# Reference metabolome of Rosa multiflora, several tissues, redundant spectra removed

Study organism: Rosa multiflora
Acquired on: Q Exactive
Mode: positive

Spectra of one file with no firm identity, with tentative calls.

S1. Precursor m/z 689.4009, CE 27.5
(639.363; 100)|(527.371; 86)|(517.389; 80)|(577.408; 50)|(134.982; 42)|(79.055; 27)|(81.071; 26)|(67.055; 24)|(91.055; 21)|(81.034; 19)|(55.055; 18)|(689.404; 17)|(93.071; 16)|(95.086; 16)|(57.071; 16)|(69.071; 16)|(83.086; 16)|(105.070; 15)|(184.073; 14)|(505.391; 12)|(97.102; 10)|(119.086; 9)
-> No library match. No confident formula. Fragments with one fitting formula: 119.086 C9H11+, 105.070 C8H9+, 97.102 C7H13+, 95.086 C7H11+, 93.071 C7H9+, 81.034 C5H5O+.

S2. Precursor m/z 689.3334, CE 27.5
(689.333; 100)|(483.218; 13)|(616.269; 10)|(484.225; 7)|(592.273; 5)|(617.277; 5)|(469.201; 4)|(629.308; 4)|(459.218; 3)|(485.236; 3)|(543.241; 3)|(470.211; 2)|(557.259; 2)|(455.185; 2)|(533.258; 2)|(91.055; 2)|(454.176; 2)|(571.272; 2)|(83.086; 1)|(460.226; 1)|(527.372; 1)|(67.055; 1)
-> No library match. No confident formula. Fragments with one fitting formula: 83.086 C6H11+.

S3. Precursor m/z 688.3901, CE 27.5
(281.175; 100) <C16H25O4+>|(491.301; 90) <C28H43O7+>|(473.291; 79)|(79.055; 77) <C6H7+>|(93.071; 69) <C7H9+>|(91.055; 62) <C7H7+>|(81.034; 60) <C5H5O+>|(67.055; 53) <C5H7+>|(105.070; 50) <C8H9+>|(81.071; 47) <C6H9+>|(95.050; 41) <C6H7O+>|(147.117; 40) <C11H15+>|(211.133; 38) <C12H19O3+>|(267.159; 35) <C15H23O4+>|(119.086; 35) <C9H11+>|(207.139; 34) <C13H19O2+>|(193.122; 33) <C12H17O2+>|(285.171; 31) <C15H25O5+>|(95.086; 22) <C7H11+>|(55.055; 22) <C4H7+>|(129.070; 22) <C10H9+>|(83.086; 21) <C6H11+>
-> Likely formula C34H54O13 ([M+NH4]+, ion C34H58NO13+).
